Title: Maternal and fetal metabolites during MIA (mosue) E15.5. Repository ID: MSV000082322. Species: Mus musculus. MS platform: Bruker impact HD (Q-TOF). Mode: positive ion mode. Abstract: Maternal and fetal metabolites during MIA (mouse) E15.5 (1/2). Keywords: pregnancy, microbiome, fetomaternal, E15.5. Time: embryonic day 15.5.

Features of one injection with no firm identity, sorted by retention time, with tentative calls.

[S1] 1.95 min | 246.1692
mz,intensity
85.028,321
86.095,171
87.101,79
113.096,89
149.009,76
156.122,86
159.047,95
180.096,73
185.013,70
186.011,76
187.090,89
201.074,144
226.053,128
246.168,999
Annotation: Ion formula probably C12H24NO4+.

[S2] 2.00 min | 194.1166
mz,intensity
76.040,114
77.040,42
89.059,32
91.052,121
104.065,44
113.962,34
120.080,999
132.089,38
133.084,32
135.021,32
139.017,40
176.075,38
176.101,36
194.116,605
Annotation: Likely Ethyl L-phenylalanate, CCOC(=O)C(N)Cc1ccccc1 (C11H15NO2, [M+H]+). Likely class: Carboxylic acids and derivatives. A better scan would help confirm this.
Ranked candidates for C11H15NO2 [M+H]+: Ethyl L-phenylalanate, CCOC(=O)C(N)Cc1ccccc1 0.76; none of these 0.24
Assigned peaks: 76.040 = C2H6NO2+; 120.080 = C8H10N+ phenylalanine immonium; 194.116 = C11H16NO2+ precursor

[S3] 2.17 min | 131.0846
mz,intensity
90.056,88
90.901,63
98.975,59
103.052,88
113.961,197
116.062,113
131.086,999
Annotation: The ion is C10H11+. Possibly formed in the source.
